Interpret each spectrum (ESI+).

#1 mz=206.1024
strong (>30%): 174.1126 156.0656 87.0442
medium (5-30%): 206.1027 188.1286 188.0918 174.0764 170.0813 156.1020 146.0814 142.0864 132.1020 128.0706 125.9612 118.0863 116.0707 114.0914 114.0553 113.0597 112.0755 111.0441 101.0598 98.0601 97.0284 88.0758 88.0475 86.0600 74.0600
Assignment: Likely formula C8H15NO5 ([M+H]+, ion C8H16NO5+). RT 385 s.
Peak formulas, by exact mass: 74.0600 C3H8NO+; 86.0600 C4H8NO+; 87.0442 C4H7O2+; 88.0758 C4H10NO+; 97.0284 C5H5O2+; 98.0601 C5H8NO+; 101.0598 C5H9O2+; 111.0441 C6H7O2+ loss of C2H9NO3; 112.0755 C6H10NO+ loss of C2H6O4; 113.0597 C6H9O2+ loss of C2H7NO3; 114.0553 C5H8NO2+ loss of C3H8O3; 114.0914 C6H12NO+ loss of C2H4O4; 116.0707 C5H10NO2+ loss of C3H6O3; 118.0863 C5H12NO2+ loss of C3H4O3; 128.0706 C6H10NO2+ loss of C2H6O3; 132.1020 C6H14NO2+ loss of C2H2O3; 142.0864 C7H12NO2+ loss of CH2O2 + H2O; 146.0814 C6H12NO3+ loss of C2H4O2; 156.0656 C7H10NO3+ loss of CH6O2; 170.0813 C8H12NO3+ loss of 2 H2O; 174.0764 C7H12NO4+ loss of CH4O; 188.0918 C8H14NO4+ loss of H2O; 206.1027 C8H16NO5+ precursor

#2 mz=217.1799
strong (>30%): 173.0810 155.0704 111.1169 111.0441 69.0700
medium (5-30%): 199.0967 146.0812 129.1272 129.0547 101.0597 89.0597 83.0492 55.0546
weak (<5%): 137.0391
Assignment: Likely formula C12H24O3 ([M+H]+, ion C12H25O3+). RT 386 s.

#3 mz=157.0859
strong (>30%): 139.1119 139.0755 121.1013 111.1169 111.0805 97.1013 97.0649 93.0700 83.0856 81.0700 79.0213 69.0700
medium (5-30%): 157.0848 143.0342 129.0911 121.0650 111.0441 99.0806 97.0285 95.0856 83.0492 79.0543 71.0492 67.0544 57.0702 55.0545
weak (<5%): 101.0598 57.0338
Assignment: Likely formula C8H12O3 ([M+H]+, ion C8H13O3+). RT 387 s.
Peak formulas, by exact mass: 55.0545 C4H7+; 57.0338 C3H5O+; 57.0702 C4H9+; 67.0544 C5H7+ loss of C3H6O3; 69.0700 C5H9+ loss of C3H4O3; 71.0492 C4H7O+ loss of C4H6O2; 79.0543 C6H7+ loss of C2H6O3; 81.0700 C6H9+ loss of C2H4O3; 83.0492 C5H7O+ loss of C3H6O2; 83.0856 C6H11+ loss of C2H2O3; 93.0700 C7H9+ loss of CH2O2 + H2O; 95.0856 C7H11+ loss of CH2O3; 97.0285 C5H5O2+ loss of C3H8O; 97.0649 C6H9O+ loss of C2H4O2; 99.0806 C6H11O+ loss of C2H2O2; 101.0598 C5H9O2+ loss of C3H4O; 111.0441 C6H7O2+ loss of C2H6O; 111.0805 C7H11O+ loss of CH2O2; 121.0650 C8H9O+ loss of 2 H2O; 129.0911 C7H13O2+ loss of CO; 139.0755 C8H11O2+ loss of H2O; 157.0848 C8H13O3+ precursor

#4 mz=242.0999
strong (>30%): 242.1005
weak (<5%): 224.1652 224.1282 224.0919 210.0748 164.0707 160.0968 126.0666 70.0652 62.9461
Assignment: Ion formula C9H17NNaO5+; adduct and structure open. Another ion of the same compound would help confirm this. RT 387 s.

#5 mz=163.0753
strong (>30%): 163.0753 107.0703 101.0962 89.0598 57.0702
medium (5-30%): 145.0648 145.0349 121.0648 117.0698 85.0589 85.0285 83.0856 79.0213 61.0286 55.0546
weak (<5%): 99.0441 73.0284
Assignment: Ion formula C10H11O2+; adduct and structure open. RT 387 s.

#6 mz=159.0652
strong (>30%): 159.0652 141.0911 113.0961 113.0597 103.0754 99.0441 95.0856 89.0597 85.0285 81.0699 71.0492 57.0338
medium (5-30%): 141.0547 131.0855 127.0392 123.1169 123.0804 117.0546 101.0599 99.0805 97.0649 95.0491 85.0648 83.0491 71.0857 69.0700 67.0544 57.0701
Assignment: Ion formula C7H11O4+; adduct and structure open. RT 388 s.
Peak formulas, by exact mass: 57.0338 C3H5O+; 57.0701 C4H9+; 67.0544 C5H7+ loss of C2H4O4; 69.0700 C5H9+ loss of C2H2O4; 71.0492 C4H7O+ loss of C3H4O3; 71.0857 C5H11+ loss of C2O4; 81.0699 C6H9+ loss of CH2O4; 83.0491 C5H7O+ loss of C2H4O3; 85.0285 C4H5O2+ loss of C3H6O2; 85.0648 C5H9O+ loss of C2H2O3; 89.0597 C4H9O2+ loss of C3H2O2; 95.0491 C6H7O+ loss of CH2O2 + H2O; 97.0649 C6H9O+ loss of CH2O3; 99.0441 C5H7O2+ loss of C2H4O2; 101.0599 C5H9O2+ loss of C2H2O2; 103.0754 C5H11O2+ loss of C2O2; 113.0597 C6H9O2+ loss of CH2O2; 117.0546 C5H9O3+ loss of C2H2O; 127.0392 C6H7O3+ loss of CH4O; 141.0547 C7H9O3+ loss of H2O; 159.0652 C7H11O4+ precursor

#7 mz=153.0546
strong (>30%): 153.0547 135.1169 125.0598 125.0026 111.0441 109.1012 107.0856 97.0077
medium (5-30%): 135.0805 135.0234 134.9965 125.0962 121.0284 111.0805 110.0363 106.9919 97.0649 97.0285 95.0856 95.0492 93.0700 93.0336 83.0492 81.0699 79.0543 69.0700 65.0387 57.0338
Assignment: Likely formula C8H8O3 ([M+H]+, ion C8H9O3+). RT 388 s.
Peak formulas, by exact mass: 57.0338 C3H5O+ loss of C5H4O2; 65.0387 C5H5+ loss of C3H4O3; 69.0700 C5H9+ loss of C3O3; 79.0543 C6H7+ loss of C2H2O3; 81.0699 C6H9+ loss of C2O3; 83.0492 C5H7O+ loss of C3H2O2; 93.0336 C6H5O+ loss of C2H4O2; 95.0492 C6H7O+ loss of C2H2O2; 97.0285 C5H5O2+ loss of C3H4O; 97.0649 C6H9O+ loss of C2O2; 111.0441 C6H7O2+ loss of C2H2O; 121.0284 C7H5O2+ loss of CH4O; 125.0598 C7H9O2+ loss of CO; 153.0547 C8H9O3+ precursor

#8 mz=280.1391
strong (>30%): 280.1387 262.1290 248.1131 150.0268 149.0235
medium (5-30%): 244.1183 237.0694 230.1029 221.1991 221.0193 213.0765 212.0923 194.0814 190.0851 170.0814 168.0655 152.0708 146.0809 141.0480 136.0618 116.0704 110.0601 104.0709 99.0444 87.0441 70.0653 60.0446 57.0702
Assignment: Likely formula C11H21NO7 ([M+H]+, ion C11H22NO7+). RT 389 s.
Peak formulas, by exact mass: 57.0702 C4H9+; 60.0446 C2H6NO+; 70.0653 C4H8N+; 87.0441 C4H7O2+; 99.0444 C5H7O2+; 104.0709 C4H10NO2+; 110.0601 C6H8NO+; 116.0704 C5H10NO2+; 146.0809 C6H12NO3+; 149.0235 C8H5O3+; 152.0708 C8H10NO2+; 168.0655 C8H10NO3+; 170.0814 C8H12NO3+; 194.0814 C10H12NO3+ loss of CH10O4; 212.0923 C10H14NO4+ loss of CH8O3; 213.0765 C10H13O5+ loss of CH9NO2; 230.1029 C10H16NO5+ loss of CH6O2; 244.1183 C11H18NO5+ loss of 2 H2O; 248.1131 C10H18NO6+ loss of CH4O; 262.1290 C11H20NO6+ loss of H2O; 280.1387 C11H22NO7+ precursor

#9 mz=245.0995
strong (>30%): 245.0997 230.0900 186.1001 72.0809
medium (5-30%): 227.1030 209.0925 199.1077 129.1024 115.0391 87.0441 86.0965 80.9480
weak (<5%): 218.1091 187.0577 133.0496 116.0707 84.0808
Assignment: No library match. No formula scored well. Fragments with one fitting formula: 129.1024 C6H13N2O+, 87.0441 C4H7O2+, 86.0965 C5H12N+, 72.0809 C4H10N+. RT 389 s.

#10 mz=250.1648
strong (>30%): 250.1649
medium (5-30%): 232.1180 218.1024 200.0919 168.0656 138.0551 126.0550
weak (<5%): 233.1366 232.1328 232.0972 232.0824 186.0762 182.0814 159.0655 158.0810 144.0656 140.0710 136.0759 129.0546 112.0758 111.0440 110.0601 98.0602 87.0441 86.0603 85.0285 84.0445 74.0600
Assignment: Best ion formula, uncertain: C11H24NO5+. This spectrum alone may not be enough to confirm it. RT 390 s.

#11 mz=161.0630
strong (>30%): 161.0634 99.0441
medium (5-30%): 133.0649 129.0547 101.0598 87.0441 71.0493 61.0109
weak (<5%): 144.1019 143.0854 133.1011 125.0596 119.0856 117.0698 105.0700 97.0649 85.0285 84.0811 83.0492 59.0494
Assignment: Best ion formula, uncertain: C7H13O2S+. This spectrum alone may not be enough to confirm it. RT 390 s.
Peak formulas, by exact mass: 59.0494 C3H7O+; 61.0109 C2H5S+; 71.0493 C4H7O+ loss of C3H6OS; 83.0492 C5H7O+ loss of C2H6OS; 85.0285 C4H5O2+ loss of C3H8S; 87.0441 C4H7O2+ loss of C3H6S; 97.0649 C6H9O+ loss of CH4OS; 99.0441 C5H7O2+ loss of C2H6S; 101.0598 C5H9O2+ loss of C2H4S; 125.0596 C7H9O2+ loss of H4S; 161.0634 C7H13O2S+ precursor

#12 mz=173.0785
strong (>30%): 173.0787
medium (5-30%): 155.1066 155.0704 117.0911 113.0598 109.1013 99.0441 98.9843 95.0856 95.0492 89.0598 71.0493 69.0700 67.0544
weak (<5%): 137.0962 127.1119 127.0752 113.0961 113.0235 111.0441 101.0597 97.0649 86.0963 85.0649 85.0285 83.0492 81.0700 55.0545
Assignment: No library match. No formula scored well. Fragments with one fitting formula: 117.0911 C6H13O2+, 113.0235 C5H5O3+, 101.0597 C5H9O2+, 99.0441 C5H7O2+, 89.0598 C4H9O2+. Often a marker: 89.0598 (polyethylene glycol unit); isomers are possible. RT 391 s.

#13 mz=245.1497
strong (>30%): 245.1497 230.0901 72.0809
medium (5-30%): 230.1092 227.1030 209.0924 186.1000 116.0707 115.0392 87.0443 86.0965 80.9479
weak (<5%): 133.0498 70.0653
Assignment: Best ion formula, uncertain: C11H21N2O4+. RT 391 s.
Peak formulas, by exact mass: 70.0653 C4H8N+; 72.0809 C4H10N+; 86.0965 C5H12N+; 87.0443 C4H7O2+; 115.0392 C5H7O3+; 116.0707 C5H10NO2+; 133.0498 C5H9O4+; 245.1497 C11H21N2O4+ precursor

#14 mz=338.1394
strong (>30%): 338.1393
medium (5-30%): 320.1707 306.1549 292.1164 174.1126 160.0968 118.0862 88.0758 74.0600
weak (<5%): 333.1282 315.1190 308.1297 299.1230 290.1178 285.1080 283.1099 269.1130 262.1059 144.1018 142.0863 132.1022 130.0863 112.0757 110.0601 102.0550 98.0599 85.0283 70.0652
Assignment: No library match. No formula scored well. Mass differences fit CH2O to 308.1297. Fragments with one fitting formula: 174.1126 C8H16NO3+, 160.0968 C7H14NO3+, 144.1018 C7H14NO2+, 142.0863 C7H12NO2+, 132.1022 C6H14NO2+, 130.0863 C6H12NO2+, 118.0862 C5H12NO2+, 112.0757 C6H10NO+, 110.0601 C6H8NO+, 102.0550 C4H8NO2+, 98.0599 C5H8NO+, 88.0758 C4H10NO+, 85.0283 C4H5O2+, 74.0600 C3H8NO+, 70.0652 C4H8N+. Often a marker: 70.0652 (proline immonium); isomers are possible. RT 391 s.

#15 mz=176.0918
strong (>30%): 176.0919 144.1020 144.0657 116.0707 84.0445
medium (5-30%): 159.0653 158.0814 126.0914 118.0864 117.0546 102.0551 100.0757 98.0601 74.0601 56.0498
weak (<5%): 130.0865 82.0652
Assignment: Tentatively dimethyl 2-aminopentanedioate, COC(=O)CCC(N)C(=O)OC or a related isomer (C7H13NO4, [M+H]+). RT 392 s.
Chance of each structure for C7H13NO4 [M+H]+: dimethyl 2-aminopentanedioate, COC(=O)CCC(N)C(=O)OC 0.39; other 0.61
Peak formulas, by exact mass: 56.0498 C3H6N+; 74.0601 C3H8NO+; 82.0652 C5H8N+ loss of C2H6O4; 84.0445 C4H6NO+ loss of C3H8O3; 98.0601 C5H8NO+ loss of C2H6O3; 100.0757 C5H10NO+ loss of C2H4O3; 102.0551 C4H8NO2+ loss of C3H6O2; 116.0707 C5H10NO2+ loss of C2H4O2; 117.0546 C5H9O3+ loss of C2H5NO; 118.0864 C5H12NO2+ loss of C2H2O2; 130.0865 C6H12NO2+ loss of CH2O2; 144.0657 C6H10NO3+ loss of CH4O; 158.0814 C7H12NO3+ loss of H2O; 159.0653 C7H11O4+ loss of NH3; 176.0919 C7H14NO4+ precursor

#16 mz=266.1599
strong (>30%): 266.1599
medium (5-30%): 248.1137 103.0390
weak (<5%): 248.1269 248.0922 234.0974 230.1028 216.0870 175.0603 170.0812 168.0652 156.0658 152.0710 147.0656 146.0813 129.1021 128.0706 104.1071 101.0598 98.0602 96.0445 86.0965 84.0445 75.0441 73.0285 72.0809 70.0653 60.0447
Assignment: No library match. No formula scored well. Mass differences fit C6H10O5 to 104.1071, C6H12O6 to 86.0965. Fragments with one fitting formula: 147.0656 C6H11O4+, 146.0813 C6H12NO3+, 129.1021 C6H13N2O+, 104.1071 C5H14NO+, 103.0390 C4H7O3+, 101.0598 C5H9O2+, 86.0965 C5H12N+, 75.0441 C3H7O2+, 73.0285 C3H5O2+, 72.0809 C4H10N+, 70.0653 C4H8N+, 60.0447 C2H6NO+. Often a marker: 104.1071 (choline), 86.0965 (leucine or isoleucine immonium), 70.0653 (proline immonium); isomers are possible. RT 392 s.

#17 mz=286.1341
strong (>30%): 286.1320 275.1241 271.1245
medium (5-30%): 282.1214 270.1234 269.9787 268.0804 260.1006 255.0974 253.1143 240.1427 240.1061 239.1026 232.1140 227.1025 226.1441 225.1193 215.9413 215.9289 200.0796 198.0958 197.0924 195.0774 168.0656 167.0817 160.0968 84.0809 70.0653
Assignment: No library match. No formula scored well. Fragments with one fitting formula: 167.0817 C8H11N2O2+, 84.0809 C5H10N+, 70.0653 C4H8N+. Often a marker: 70.0653 (proline immonium); isomers are possible. RT 392 s.

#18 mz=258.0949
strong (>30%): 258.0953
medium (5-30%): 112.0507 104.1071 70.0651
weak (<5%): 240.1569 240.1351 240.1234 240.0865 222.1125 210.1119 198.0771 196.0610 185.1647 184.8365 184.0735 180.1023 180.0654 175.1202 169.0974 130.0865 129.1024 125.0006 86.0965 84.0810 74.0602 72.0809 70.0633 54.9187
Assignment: Likely Methyl 2-acetamido-2-deoxy-glucopyranoside, COC1OC(CO)C(O)C(O)C1NC(C)=O or a close isomer (C9H17NO6, [M+Na]+). Likely class: Organooxygen compounds. Another ion of the same compound would help confirm this. RT 393 s.
Peak formulas, by exact mass: 70.0651 C4H8N+; 72.0809 C4H10N+; 74.0602 C3H8NO+; 84.0810 C5H10N+; 86.0965 C5H12N+; 104.1071 C5H14NO+; 130.0865 C6H12NO2+; 180.0654 C9H10NO3+ loss of H7NaO3; 184.0735 C9H12O4+•; 198.0771 C9H12NO4+ loss of H5NaO2; 258.0953 C9H17NNaO6+ precursor

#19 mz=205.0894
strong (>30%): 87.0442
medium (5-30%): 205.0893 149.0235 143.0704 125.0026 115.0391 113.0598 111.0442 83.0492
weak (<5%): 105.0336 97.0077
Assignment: Best ion formula, uncertain: C9H17O3S+. RT 394 s.
Peak formulas, by exact mass: 83.0492 C5H7O+; 87.0442 C4H7O2+; 105.0336 C7H5O+; 111.0442 C6H7O2+ loss of C3H10OS; 113.0598 C6H9O2+ loss of C3H8OS; 115.0391 C5H7O3+ loss of C4H10S; 143.0704 C7H11O3+ loss of C2H6S; 205.0893 C9H17O3S+ precursor

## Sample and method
Listed for the study as a whole: Synechococcus, environmental samples
MS platform: Q Exactive HF
Preparation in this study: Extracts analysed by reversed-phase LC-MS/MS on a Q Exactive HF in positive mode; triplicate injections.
Method: positive mode LC-MS/MS, Q Exactive HF
Project: DOM Interlab-LCMS 2021 - Lab24
Repository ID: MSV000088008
